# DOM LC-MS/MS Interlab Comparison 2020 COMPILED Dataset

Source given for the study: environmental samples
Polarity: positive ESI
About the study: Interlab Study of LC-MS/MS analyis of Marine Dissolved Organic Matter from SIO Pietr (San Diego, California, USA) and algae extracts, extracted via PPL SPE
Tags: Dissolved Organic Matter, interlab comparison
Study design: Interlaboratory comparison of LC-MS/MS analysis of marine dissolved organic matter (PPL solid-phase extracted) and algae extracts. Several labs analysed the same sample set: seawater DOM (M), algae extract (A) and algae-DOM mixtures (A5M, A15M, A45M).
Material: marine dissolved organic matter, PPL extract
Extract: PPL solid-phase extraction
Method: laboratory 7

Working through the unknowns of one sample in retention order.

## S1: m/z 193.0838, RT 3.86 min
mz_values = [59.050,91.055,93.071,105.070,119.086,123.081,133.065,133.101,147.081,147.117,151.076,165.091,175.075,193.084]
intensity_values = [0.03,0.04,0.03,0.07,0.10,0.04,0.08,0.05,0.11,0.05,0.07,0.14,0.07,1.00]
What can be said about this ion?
C9H14NaO3+; most likely C9H14O3 as [M+Na]+. No structure assigned.
Annotated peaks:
  193.084 C9H14NaO3+ precursor
  151.076 C9H11O2+ (loss of H3NaO)
  133.065 C9H9O+ (loss of H5NaO2)
  123.081 C8H11O+ (loss of CH3NaO2)
  119.086 C9H11+ (loss of H3NaO3)
  105.070 C8H9+ (loss of CH5NaO3)
  93.071 C7H9+
  91.055 C7H7+
  59.050 C3H7O+

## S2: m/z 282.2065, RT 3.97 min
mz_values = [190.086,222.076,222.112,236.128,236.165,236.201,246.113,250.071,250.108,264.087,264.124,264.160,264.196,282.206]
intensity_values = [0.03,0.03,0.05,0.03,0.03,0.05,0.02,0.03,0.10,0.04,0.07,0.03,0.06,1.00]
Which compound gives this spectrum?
Tentative composition C16H28NO3+. This scan alone may not settle the call.

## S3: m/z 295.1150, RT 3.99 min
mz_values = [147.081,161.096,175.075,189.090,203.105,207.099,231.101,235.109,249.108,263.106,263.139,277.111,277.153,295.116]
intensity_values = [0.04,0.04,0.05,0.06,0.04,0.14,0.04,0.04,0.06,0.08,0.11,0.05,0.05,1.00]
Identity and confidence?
Losses from the precursor: CH2O2 + H2O to 231.101.

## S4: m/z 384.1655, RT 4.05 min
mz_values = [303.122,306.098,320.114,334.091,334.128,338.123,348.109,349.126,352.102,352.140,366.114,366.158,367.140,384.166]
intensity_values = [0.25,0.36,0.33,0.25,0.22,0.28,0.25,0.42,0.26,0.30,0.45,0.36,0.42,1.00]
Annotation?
Tentative composition C18H26NO8+.
Annotated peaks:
  384.166 C18H26NO8+ precursor
  367.140 C18H23O8+ (loss of NH3)
  352.140 C17H22NO7+ (loss of CH4O)
  320.114 C16H18NO6+ (loss of C2H8O2)
  306.098 C15H16NO6+ (loss of C3H10O2)

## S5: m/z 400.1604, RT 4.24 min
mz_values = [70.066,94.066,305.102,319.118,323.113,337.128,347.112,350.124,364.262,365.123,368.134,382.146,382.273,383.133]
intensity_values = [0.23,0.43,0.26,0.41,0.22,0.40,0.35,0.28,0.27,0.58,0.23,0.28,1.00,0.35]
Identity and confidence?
The ion is C18H26NO9+.

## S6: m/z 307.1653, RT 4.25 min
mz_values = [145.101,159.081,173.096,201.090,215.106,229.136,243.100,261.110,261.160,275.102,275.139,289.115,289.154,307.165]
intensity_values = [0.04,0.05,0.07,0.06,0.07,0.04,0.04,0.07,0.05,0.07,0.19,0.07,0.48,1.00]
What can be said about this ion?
C16H23N2O4+; most likely C16H22N2O4 as [M+H]+. No structure assigned.

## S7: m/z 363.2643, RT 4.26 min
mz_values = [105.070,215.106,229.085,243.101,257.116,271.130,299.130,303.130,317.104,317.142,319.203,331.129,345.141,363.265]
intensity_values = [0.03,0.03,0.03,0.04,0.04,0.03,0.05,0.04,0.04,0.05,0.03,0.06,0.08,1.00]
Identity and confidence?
Small ions: 105.070 C8H9+.

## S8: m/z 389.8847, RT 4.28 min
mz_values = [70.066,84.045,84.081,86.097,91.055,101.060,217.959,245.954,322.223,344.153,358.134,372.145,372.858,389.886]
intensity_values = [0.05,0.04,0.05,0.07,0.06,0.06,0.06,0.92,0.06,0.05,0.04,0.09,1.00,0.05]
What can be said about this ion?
Losses from the precursor: NH3 to 372.858. Small ions: 101.060 C5H9O2+, 91.055 C7H7+, 86.097 C5H12N+.

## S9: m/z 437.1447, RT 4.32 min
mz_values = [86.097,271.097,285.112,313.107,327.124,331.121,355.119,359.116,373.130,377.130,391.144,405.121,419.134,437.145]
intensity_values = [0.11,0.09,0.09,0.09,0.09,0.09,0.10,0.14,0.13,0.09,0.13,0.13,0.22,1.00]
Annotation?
Losses from the precursor: H2O to 419.134, CH2O2 + H2O to 373.130. Small ions: 86.097 C5H12N+.

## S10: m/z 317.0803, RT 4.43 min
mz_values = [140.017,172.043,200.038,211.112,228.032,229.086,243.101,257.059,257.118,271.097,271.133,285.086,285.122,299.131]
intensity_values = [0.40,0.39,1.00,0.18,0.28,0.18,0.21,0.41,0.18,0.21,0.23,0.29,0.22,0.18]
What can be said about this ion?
The ion is C12H17N2O6S+. This scan alone may not settle the call.

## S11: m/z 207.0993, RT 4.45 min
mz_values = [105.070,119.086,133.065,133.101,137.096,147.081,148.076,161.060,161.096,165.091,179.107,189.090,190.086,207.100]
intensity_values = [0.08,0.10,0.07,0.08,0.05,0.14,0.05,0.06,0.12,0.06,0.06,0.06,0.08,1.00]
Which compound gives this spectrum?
C10H16NaO3+; most likely C10H16O3 as [M+Na]+. No structure assigned.
Annotated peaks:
  207.100 C10H16NaO3+ precursor
  189.090 C10H14NaO2+ (loss of H2O)
  165.091 C10H13O2+ (loss of H3NaO)
  147.081 C10H11O+ (loss of H5NaO2)
  137.096 C9H13O+ (loss of CH3NaO2)
  133.101 C10H13+ (loss of H3NaO3)
  133.065 C9H9O+ (loss of CH7NaO2)
  119.086 C9H11+ (loss of CH5NaO3)
  105.070 C8H9+

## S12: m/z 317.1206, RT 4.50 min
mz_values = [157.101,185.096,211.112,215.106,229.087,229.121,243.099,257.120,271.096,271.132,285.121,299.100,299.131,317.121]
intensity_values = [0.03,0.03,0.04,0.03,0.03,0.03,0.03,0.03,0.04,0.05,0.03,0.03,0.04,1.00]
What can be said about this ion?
The ion is C12H22NaO8+. Another ion of the same compound would help confirm this.

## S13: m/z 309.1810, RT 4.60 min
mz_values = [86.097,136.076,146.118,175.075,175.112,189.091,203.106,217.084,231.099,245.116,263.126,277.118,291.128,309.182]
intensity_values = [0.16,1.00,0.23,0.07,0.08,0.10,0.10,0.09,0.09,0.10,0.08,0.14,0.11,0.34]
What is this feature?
C16H25N2O4+; most likely C16H24N2O4 as [M+H]+. No structure assigned. Class: Carboxylic acids and derivatives. This scan alone may not settle the call.
Annotated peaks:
  309.182 C16H25N2O4+ precursor
  203.106 C13H15O2+
  175.112 C12H15O+
  175.075 C11H11O2+
  146.118 C7H16NO2+
  136.076 C8H10NO+
  86.097 C5H12N+

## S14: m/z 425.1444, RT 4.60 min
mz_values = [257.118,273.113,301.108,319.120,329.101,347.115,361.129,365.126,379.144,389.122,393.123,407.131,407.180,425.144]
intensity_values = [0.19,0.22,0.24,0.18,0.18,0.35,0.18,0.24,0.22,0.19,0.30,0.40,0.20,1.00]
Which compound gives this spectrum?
C20H25O10+; most likely C20H24O10 as [M+H]+. No structure assigned.
Annotated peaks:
  425.144 C20H25O10+ precursor
  361.129 C19H21O7+ (loss of CH2O2 + H2O)
  347.115 C18H19O7+ (loss of C2H6O3)
  301.108 C17H17O5+
  273.113 C16H17O4+
  257.118 C16H17O3+

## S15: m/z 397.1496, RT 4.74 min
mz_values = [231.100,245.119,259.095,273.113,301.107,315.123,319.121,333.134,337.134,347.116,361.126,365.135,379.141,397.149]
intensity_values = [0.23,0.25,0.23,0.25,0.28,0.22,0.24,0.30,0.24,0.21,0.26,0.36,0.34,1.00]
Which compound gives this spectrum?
The ion is C19H25O9+.
Annotated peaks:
  397.149 C19H25O9+ precursor
  333.134 C18H21O6+ (loss of CH2O2 + H2O)
  315.123 C18H19O5+ (loss of CH6O4)
  301.107 C17H17O5+ (loss of C2H8O4)
  273.113 C16H17O4+
  245.119 C15H17O3+

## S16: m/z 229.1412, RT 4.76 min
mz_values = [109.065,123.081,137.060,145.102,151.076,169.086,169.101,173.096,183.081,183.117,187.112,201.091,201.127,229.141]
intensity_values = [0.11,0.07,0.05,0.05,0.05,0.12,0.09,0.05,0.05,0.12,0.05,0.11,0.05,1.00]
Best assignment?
The ion is C10H22NaO4+. Another ion of the same compound would help confirm this.

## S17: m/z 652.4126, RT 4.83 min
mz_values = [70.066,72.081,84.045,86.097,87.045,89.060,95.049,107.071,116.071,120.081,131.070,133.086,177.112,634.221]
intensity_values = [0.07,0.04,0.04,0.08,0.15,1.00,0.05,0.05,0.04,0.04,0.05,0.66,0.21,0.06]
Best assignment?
Likely HO-PEG14-OH, OCCOCCOCCOCCOCCOCCOCCOCCOCCOCCOCCOCCOCCOCCO (C28H58O15, [M+NH4]+).
Candidates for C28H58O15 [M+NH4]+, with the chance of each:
  HO-PEG14-OH, OCCOCCOCCOCCOCCOCCOCCOCCOCCOCCOCCOCCOCCOCCO: 0.81
  something else: 0.19
Annotated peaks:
  177.112 C8H17O4+
  133.086 C6H13O3+
  131.070 C6H11O3+
  107.071 C4H11O3+
  95.049 C6H7O+
  89.060 C4H9O2+
  87.045 C4H7O2+

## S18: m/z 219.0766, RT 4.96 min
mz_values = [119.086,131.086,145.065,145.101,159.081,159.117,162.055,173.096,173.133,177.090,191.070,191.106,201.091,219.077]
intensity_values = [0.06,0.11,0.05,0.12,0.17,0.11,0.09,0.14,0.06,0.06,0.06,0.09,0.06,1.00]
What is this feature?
Tentative composition C11H11N2O3+.

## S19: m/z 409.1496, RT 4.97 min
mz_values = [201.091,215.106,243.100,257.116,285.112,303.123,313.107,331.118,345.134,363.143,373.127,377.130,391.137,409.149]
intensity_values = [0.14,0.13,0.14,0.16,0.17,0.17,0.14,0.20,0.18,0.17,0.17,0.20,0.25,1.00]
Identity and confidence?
C20H25O9+; most likely C20H24O9 as [M+H]+. No structure assigned.

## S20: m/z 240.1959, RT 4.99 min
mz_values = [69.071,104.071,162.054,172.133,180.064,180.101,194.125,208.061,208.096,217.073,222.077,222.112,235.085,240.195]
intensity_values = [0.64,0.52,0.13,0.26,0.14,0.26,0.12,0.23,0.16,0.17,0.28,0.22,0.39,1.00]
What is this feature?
C14H26NO2+; most likely C14H25NO2 as [M+H]+. No structure assigned.

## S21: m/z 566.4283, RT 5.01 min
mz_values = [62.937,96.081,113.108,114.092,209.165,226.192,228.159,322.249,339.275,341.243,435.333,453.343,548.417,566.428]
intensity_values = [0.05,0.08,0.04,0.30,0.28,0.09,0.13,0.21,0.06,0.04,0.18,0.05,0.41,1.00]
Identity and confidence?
Tentative composition C30H56N5O5+.
Annotated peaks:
  566.428 C30H56N5O5+ precursor
  435.333 C24H43N4O3+
  226.192 C12H24N3O+
  209.165 C12H21N2O+
  114.092 C6H12NO+
  113.108 C6H13N2+
  96.081 C6H10N+

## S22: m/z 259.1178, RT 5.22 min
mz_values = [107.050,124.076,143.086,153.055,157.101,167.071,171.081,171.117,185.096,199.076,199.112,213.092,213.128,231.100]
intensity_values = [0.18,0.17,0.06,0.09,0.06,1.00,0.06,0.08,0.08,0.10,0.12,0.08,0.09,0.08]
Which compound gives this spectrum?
C12H19O6+; most likely C12H18O6 as [M+H]+. No structure assigned. This scan alone may not settle the call.
Annotated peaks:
  167.071 C9H11O3+ (loss of C3H8O3)
  153.055 C8H9O3+
  143.086 C11H11+
  107.050 C7H7O+

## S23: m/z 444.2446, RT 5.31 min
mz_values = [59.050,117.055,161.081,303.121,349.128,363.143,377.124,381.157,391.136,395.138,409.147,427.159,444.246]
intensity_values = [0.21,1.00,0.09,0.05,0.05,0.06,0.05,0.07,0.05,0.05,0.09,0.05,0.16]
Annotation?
[M+NH4]+ of C18H34O11; a weak lead is COC(=O)COCCOCCOCCOCCOCCOCCOCC(=O)OC or something close to it. Class: Carboxylic acids and derivatives.
Candidates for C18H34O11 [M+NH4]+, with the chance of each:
  COC(=O)COCCOCCOCCOCCOCCOCCOCC(=O)OC: 0.34
  O=C(O)CCOCCOCCOCCOCCOCCOCCOCCC(=O)O: 0.04
  something else: 0.62
Annotated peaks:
  444.246 C18H38NO11+ precursor
  161.081 C7H13O4+
  117.055 C5H9O3+
  59.050 C3H7O+

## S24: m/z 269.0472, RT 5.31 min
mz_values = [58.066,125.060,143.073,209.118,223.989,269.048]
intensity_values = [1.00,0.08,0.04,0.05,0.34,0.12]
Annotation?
Losses from the precursor: C2H7N to 223.989. Small ions: 125.060 C7H9O2+.

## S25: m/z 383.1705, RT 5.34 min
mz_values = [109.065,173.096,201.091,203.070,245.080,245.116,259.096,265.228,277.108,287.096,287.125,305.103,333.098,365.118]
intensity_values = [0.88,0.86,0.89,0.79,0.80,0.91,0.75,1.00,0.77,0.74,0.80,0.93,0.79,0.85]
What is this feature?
C19H27O8+; most likely C19H26O8 as [M+H]+. No structure assigned. This scan alone may not settle the call.
Annotated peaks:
  305.103 C16H17O6+ (loss of C3H10O2)
  277.108 C15H17O5+
  203.070 C12H11O3+
  201.091 C13H13O2+
  173.096 C12H13O+
  109.065 C7H9O+

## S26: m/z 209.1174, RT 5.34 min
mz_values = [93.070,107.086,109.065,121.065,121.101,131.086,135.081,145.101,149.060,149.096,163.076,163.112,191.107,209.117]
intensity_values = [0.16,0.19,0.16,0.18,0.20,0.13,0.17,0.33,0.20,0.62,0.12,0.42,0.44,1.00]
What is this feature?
[M+H-H2O]+ of C12H18O4; a weak lead is 12-hydroxyjasmonic acid, O=C(O)CC1CCC(=O)C1CC=CCCO or something close to it.
Candidates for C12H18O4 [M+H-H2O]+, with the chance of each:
  12-hydroxyjasmonic acid, O=C(O)CC1CCC(=O)C1CC=CCCO: 0.22
  4'-hydroxyjasmonic acid, CC(O)C=CCC1C(=O)CCC1CC(=O)O: 0.06
  something else: 0.72
Annotated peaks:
  209.117 C12H17O3+ precursor
  191.107 C12H15O2+ (loss of H2O)
  163.112 C11H15O+ (loss of CH2O2)
  163.076 C10H11O2+ (loss of C2H6O)
  149.096 C10H13O+ (loss of C2H4O2)
  149.060 C9H9O2+ (loss of C3H8O)
  145.101 C11H13+ (loss of CH2O2 + H2O)
  135.081 C9H11O+ (loss of C3H6O2)
  131.086 C10H11+ (loss of C2H6O3)
  121.101 C9H13+ (loss of C3H4O3)
  121.065 C8H9O+ (loss of C4H8O2)
  109.065 C7H9O+
  107.086 C8H11+
  93.070 C7H9+

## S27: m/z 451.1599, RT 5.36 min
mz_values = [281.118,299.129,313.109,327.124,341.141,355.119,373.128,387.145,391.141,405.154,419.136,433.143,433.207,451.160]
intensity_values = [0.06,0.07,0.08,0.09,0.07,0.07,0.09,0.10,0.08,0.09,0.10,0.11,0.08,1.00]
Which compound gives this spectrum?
The ion is C22H27O10+.
Annotated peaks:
  451.160 C22H27O10+ precursor
  419.136 C21H23O9+ (loss of CH4O)
  387.145 C21H23O7+ (loss of CH2O2 + H2O)
  355.119 C20H19O6+ (loss of C2H8O4)
  327.124 C19H19O5+
  313.109 C18H17O5+
  299.129 C18H19O4+
  281.118 C18H17O3+

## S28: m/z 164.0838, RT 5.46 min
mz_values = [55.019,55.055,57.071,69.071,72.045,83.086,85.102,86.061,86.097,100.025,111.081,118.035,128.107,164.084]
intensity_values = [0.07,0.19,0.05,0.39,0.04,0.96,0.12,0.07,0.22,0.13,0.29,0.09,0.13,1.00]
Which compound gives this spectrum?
Losses from the precursor: HCl to 128.107. Small ions: 128.107 C7H14NO+, 111.081 C7H11O+, 86.097 C5H12N+, 86.061 C4H8NO+, 85.102 C6H13+, 83.086 C6H11+.

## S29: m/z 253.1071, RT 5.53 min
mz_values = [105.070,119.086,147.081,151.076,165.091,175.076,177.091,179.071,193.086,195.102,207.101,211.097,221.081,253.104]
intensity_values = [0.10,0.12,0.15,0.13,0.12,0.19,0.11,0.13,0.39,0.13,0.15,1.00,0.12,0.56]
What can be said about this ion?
Losses from the precursor: CH4O to 221.081, C2H2O to 211.097, C2H4O2 to 193.086. Small ions: 119.086 C9H11+, 105.070 C8H9+.
